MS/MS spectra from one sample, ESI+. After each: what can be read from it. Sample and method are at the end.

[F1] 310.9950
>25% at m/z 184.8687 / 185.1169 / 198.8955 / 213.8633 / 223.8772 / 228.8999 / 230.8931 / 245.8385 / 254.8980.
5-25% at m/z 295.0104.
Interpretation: No annotation. RT 298 s.

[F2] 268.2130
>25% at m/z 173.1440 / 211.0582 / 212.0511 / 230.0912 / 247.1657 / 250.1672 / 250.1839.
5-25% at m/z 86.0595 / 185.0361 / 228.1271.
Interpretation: Unknown. RT 289 s.

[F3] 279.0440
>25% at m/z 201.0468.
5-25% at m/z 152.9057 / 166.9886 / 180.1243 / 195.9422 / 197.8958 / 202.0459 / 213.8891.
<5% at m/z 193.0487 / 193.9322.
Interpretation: Tentative formulas, best first: C12H11N2O4S+ (score 0.36, explains 37%). RT 303 s.

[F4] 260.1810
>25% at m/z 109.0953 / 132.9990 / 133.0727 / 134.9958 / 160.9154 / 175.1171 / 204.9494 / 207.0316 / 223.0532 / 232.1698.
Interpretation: No confident match or formula. RT 305 s.

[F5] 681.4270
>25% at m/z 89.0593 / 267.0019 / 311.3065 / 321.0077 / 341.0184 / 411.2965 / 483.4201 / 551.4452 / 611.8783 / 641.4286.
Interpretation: Small ions: 89.0593 C4H9O2+. Often a marker: 89.0593 (polyethylene glycol unit); isomers are possible. RT 298 s.

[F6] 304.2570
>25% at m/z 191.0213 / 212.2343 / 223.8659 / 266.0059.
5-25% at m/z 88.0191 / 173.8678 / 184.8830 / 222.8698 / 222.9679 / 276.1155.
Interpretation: Unassigned. RT 314 s.

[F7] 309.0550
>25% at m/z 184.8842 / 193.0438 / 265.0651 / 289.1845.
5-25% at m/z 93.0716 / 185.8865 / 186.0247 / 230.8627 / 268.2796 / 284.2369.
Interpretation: Best ion formula, uncertain: C13H13N2O5S+. RT 316 s.

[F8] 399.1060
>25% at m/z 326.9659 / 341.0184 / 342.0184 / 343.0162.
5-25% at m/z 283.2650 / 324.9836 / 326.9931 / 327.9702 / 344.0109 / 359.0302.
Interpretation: Best ion formula, uncertain: C19H20NaO8+. This scan alone may not settle the call. Some main peaks are unassigned, so the spectrum may be mixed. RT 285 s.

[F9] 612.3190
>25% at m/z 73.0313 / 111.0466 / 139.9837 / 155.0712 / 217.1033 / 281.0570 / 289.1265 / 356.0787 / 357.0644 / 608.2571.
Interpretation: Small ions: 155.0712 C8H11O3+. RT 291 s.

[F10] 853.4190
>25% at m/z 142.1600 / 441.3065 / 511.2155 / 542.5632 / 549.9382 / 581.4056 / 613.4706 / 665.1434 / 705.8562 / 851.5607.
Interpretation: Small ions: 142.1600 C9H20N+. RT 321 s.

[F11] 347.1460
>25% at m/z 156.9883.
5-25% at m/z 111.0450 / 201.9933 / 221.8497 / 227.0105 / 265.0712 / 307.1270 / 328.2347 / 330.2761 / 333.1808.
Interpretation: Small ions: 111.0450 C6H7O2+. RT 301 s.

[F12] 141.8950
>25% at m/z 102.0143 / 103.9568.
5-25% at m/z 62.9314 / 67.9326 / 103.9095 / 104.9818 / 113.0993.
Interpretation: Reads as inorganic or metal-containing ion. (p = 0.65). RT 294 s.

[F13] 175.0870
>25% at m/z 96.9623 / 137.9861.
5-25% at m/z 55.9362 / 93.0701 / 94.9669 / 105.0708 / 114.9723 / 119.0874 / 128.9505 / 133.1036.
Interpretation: Best ion formula, uncertain: C10H11N2O+. The call may need more than this one scan. Some main peaks are unassigned, so the spectrum may be mixed. RT 292 s.

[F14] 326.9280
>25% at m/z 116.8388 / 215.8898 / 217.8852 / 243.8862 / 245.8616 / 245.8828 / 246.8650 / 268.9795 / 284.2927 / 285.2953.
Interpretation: Reads as inorganic or metal-containing ion. (p = 0.65). RT 327 s.

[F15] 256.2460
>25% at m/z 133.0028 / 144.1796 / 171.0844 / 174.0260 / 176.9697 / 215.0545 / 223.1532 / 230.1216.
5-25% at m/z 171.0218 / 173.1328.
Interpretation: Unknown. RT 294 s.

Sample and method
Source given for the study: Lecanicillium psalliotae
MS platform: Xevo TQ MS
Strain: H35
Study: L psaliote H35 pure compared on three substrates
